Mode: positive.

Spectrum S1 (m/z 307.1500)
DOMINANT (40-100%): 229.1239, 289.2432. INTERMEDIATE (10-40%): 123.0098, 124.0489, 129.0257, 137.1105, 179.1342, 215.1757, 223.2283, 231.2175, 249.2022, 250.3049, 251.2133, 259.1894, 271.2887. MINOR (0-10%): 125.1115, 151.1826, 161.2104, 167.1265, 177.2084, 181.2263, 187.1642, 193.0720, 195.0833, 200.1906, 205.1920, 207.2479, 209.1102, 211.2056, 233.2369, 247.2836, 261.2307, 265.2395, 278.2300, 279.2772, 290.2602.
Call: Tentative composition C15H24NaO5+. Much of the strong signal is not assigned to this ion. RT 15.9 min.

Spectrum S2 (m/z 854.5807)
DOMINANT (40-100%): 133.0856 [C6H13O3+], 247.2048 [C17H27O+], 291.2310 [C19H31O2+]. INTERMEDIATE (10-40%): 121.0645 [C8H9O+], 131.0700 [C6H11O3+], 147.0800 [C10H11O+], 149.0957 [C10H13O+], 165.0906 [C10H13O2+], 177.1115 [C8H17O4+]. MINOR (0-10%): 91.0541, 103.0387 [C4H7O3+], 117.0910 [C6H13O2+], 123.0798, 135.0802, 163.0749, 163.1111 [C11H15O+], 167.1058, 173.0949, 175.0961 [C8H15O4+], 184.1687, 191.1060 [C12H15O2+], 193.1217 [C12H17O2+], 207.1376, 209.1165 [C12H17O3+], 211.1319, 221.1381, 235.1318, 245.1886, 255.1566, 261.2202, 273.2208 [C19H29O+], 277.2160, 289.2172, 289.2514, 317.2460, 335.2545.
Call: Tentatively CCCCCCCCCc1ccc(OCCOCCOCCOCCOCCOCCOCCOCCOCCOCCOCCOCCOCCOCCO)cc1 or a related isomer (C43H80O15, [M+NH4]+). Class: Phenol ethers. RT 15.9 min.
Structure candidates for C43H80O15 [M+NH4]+, most likely first: CCCCCCCCCc1ccc(OCCOCCOCCOCCOCCOCCOCCOCCOCCOCCOCCOCCOCCOCCO)cc1, p=0.23 | CCC(C)CCC(CC)c1ccc(OCCOCCOCCOCCOCCOCCOCCOCCOCCOCCOCCOCCOCCOCCO)cc1, p=0.04 | CCCCCCC(C)(C)c1ccc(OCCOCCOCCOCCOCCOCCOCCOCCOCCOCCOCCOCCOCCOCCO)cc1, p=0.03 | something else, p=0.70

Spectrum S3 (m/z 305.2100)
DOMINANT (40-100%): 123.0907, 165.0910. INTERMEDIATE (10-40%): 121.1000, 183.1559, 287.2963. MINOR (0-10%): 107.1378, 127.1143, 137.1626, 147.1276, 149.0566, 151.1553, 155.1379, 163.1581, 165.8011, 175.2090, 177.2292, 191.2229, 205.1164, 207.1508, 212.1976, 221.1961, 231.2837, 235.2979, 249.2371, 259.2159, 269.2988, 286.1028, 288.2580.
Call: Tentative composition C19H29O3+. Much of the strong signal is not assigned to this ion. RT 15.9 min.

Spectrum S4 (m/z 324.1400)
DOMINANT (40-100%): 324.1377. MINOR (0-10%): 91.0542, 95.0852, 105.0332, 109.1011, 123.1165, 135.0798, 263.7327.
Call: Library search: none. No confident formula. Small ions: 123.1165 C9H15+, 109.1011 C8H13+, 95.0852 C7H11+, 91.0542 C7H7+. RT 16.1 min.

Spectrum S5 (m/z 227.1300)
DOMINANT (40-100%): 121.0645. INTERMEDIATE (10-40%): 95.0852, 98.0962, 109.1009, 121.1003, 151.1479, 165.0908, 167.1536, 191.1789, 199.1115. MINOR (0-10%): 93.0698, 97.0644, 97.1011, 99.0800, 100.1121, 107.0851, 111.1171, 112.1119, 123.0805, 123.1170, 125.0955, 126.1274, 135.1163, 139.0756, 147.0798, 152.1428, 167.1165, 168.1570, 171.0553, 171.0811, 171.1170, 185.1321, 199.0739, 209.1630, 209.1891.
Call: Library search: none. No confident formula. Small ions: 171.1170 C13H15+, 167.1536 C10H19N2+, 151.1479 C11H19+, 135.1163 C10H15+, 126.1274 C8H16N+, 123.1170 C9H15+, 121.1003 C9H13+, 112.1119 C7H14N+, 109.1009 C8H13+, 107.0851 C8H11+, 100.1121 C6H14N+, 98.0962 C6H12N+, 97.1011 C7H13+, 95.0852 C7H11+, 93.0698 C7H9+. RT 16.3 min.

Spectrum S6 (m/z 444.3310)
DOMINANT (40-100%): 121.0644 [C8H9O+], 133.0855, 165.0905 [C10H13O2+], 315.1793 [C16H27O6+]. INTERMEDIATE (10-40%): 177.1114, 209.1164 [C12H17O3+], 233.1889 [C16H25O+], 277.2152, 427.3032 [C24H43O6+ (NH3 lost)]. MINOR (0-10%): 91.0546, 99.9466, 102.0907, 105.0331 [C7H5O+], 106.0371, 109.1003, 135.0801, 140.1429, 147.0798 [C10H11O+], 149.0589, 209.0515, 221.1360, 227.1273 [C12H19O4+], 253.1465, 271.1535 [C14H23O5+], 277.1174, 300.9904, 321.2397, 323.1429, 324.1474, 359.2509, 376.2621, 426.3076.
Call: Likely CC(C)(C)CC(C)(C)c1ccc(OCCOCCOCCOCCOCCO)cc1 (C24H42O6, [M+NH4]+). Class: Benzene and substituted derivatives. RT 16.3 min.
Structure candidates for C24H42O6 [M+NH4]+, most likely first: CC(C)(C)CC(C)(C)c1ccc(OCCOCCOCCOCCOCCO)cc1, p=0.71 | CCCCCC(C)(C)c1ccc(OCCOCCOCCOCCOCCO)cc1, p=0.04 | something else, p=0.25

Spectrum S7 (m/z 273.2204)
DOMINANT (40-100%): 273.2204 [C19H29O+ (precursor)]. INTERMEDIATE (10-40%): 149.0957 [C10H13O+], 163.1113 [C11H15O+], 189.1269 [C13H17O+ (C6H12 lost)], 215.1788 [C16H23+ (C3H6O lost)], 217.1580 [C15H21O+ (C4H8 lost)], 255.1736, 255.2101 [C19H27+ (H2O lost)]. MINOR (0-10%): 95.0853 [C7H11+], 109.1009 [C8H13+], 121.1011 [C9H13+], 123.1165 [C9H15+], 131.0851 [C10H11+], 133.1009 [C10H13+], 135.0800 [C9H11O+], 147.1165 [C11H15+], 149.0591, 151.1111 [C10H15O+], 157.1006 [C12H13+], 159.1165 [C12H15+], 161.0956 [C11H13O+], 171.1159 [C13H15+], 173.1321 [C13H17+], 175.1111 [C12H15O+ (C7H14 lost)], 185.1315 [C14H17+ (C5H12O lost)], 189.1636 [C14H21+ (C5H8O lost)], 199.1475 [C15H19+ (C4H10O lost)], 203.1060, 203.1421 [C14H19O+ (C5H10 lost)], 213.1629 [C16H21+ (C3H8O lost)], 217.1215, 229.1946 [C17H25+ (C2H4O lost)], 230.1292, 231.1373, 231.1739 [C16H23O+ (C3H6 lost)], 231.2101 [C17H27+ (C2H2O lost)].
Call: The ion is C19H29O+. RT 16.8 min.

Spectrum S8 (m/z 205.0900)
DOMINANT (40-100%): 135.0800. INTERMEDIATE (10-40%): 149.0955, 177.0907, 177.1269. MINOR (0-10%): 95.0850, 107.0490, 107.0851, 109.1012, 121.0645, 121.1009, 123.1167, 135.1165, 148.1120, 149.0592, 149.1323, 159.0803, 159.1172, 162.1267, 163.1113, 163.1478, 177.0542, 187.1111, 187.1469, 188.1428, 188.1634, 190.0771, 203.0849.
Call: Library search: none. No confident formula. RT 16.9 min.

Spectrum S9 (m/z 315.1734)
DOMINANT (40-100%): 195.1163 [C15H15+]. INTERMEDIATE (10-40%): 91.0540 [C7H7+], 117.0696 [C9H9+]. MINOR (0-10%): 105.0333, 149.0592, 167.0851, 173.1169, 245.1503.
Call: Tentative composition C23H23O+. RT 16.9 min.
Structure candidates for C23H22O [M+H]+, most likely first: 1,3,4-triphenylpentan-1-one, CC(c1ccccc1)C(CC(=O)c1ccccc1)c1ccccc1, p=0.09 | 1,3,5-triphenylpentan-1-one, O=C(CC(CCc1ccccc1)c1ccccc1)c1ccccc1, p=0.04 | CCC(CC(=O)c1ccccc1)(c1ccccc1)c1ccccc1 (in silico), p=0.03 | something else, p=0.84

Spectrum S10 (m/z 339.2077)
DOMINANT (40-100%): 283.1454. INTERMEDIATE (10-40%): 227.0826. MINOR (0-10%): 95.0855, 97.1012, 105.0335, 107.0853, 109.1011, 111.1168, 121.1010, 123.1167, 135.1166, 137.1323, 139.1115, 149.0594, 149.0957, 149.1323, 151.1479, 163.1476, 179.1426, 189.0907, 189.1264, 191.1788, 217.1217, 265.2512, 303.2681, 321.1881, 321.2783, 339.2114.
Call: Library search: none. No confident formula. Precursor loses C4H8 to 283.1454. Small ions: 109.1011 C8H13+. RT 17.0 min.

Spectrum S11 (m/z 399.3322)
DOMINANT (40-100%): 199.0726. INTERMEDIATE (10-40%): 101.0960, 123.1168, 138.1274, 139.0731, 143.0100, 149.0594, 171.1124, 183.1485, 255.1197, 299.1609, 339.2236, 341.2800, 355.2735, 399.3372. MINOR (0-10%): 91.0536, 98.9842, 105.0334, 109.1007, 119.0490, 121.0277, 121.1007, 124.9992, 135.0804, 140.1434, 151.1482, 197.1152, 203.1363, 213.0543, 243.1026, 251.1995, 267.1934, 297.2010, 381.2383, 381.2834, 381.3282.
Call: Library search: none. No confident formula. Small ions: 140.1434 C9H18N+, 138.1274 C9H16N+, 123.1168 C9H15+, 121.1007 C9H13+, 109.1007 C8H13+, 91.0536 C7H7+. RT 17.1 min.

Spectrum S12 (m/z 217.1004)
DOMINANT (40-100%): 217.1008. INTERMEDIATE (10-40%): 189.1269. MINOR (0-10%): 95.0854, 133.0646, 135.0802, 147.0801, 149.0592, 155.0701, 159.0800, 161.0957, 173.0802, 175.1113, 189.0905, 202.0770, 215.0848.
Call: The ion is C17H13+. RT 17.3 min.

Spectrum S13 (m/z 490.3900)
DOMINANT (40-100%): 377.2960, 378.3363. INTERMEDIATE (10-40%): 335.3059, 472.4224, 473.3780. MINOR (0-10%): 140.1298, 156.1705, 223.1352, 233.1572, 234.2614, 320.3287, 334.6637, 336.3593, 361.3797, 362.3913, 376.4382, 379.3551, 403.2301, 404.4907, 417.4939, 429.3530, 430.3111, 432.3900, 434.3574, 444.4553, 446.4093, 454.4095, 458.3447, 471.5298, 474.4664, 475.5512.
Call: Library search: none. Tentative formulas, best first: C27H56NO4S+ 0.26. RT 17.4 min.

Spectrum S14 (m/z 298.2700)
DOMINANT (40-100%): 270.2783 [C17H36NO+ (CO lost)], 298.2732 [C18H36NO2+ (precursor)]. INTERMEDIATE (10-40%): 95.0853 [C7H11+], 109.1011 [C8H13+], 245.2255 [C18H29+ (2 H2O + NH3 lost)], 263.2354 [C18H31O+ (H2O + NH3 lost)]. MINOR (0-10%): 91.0540 [C7H7+], 92.0577, 93.0700, 97.1010 [C7H13+], 105.0691, 111.1162 [C8H15+], 119.0855, 121.1012, 123.1166 [C9H15+], 133.1010 [C10H13+], 137.0965, 137.1319 [C10H17+], 141.1266, 147.1167, 155.1425 [C10H19O+], 161.1325, 163.1481, 165.1268, 175.1476, 206.1046, 220.1175, 220.1399, 235.2410, 239.2355, 253.2517 [C17H33O+ (CH3NO lost)], 256.2627 [C16H34NO+ (C2H2O lost)], 280.1778, 280.2618 [C18H34NO+ (H2O lost)], 280.2986, 281.2475 [C18H33O2+ (NH3 lost)].
Call: Tentative composition C18H36NO2+. RT 17.4 min.

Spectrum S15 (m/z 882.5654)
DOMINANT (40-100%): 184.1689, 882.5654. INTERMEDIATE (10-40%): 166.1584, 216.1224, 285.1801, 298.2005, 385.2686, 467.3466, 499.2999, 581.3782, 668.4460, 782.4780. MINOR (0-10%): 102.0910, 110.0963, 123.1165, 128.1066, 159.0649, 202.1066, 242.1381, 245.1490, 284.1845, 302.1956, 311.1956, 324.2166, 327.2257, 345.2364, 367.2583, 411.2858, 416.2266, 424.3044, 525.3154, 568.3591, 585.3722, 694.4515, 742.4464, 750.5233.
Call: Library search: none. No confident formula. Small ions: 166.1584 C11H20N+, 123.1165 C9H15+. RT 17.4 min.

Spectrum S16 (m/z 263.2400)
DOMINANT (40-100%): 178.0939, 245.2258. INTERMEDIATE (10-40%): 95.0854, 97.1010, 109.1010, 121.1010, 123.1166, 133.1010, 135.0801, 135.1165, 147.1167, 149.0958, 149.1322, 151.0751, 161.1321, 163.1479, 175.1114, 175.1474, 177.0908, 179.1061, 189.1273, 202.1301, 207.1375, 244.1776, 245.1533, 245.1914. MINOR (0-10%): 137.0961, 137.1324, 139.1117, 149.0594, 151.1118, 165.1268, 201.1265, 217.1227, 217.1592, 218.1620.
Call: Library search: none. No confident formula. RT 17.7 min.

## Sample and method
Organism: Homo sapiens
Instrument: LTQ Orbitrap Velos
Study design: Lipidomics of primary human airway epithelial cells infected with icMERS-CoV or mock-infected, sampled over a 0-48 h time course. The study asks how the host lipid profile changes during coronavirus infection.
Preparation in this study: MPLEx chloroform/methanol extraction of cell monolayers; lipid (organic) phase analysed by LC-MS/MS on an LTQ Orbitrap Velos, positive mode, HSS T3 column.
Sample metadata: method: lipidomics LC-MS/MS positive mode, HSS T3 column, LTQ Orbitrap Velos; material: primary human airway epithelial cells; treatment: mock infection; time: 48 h
Study: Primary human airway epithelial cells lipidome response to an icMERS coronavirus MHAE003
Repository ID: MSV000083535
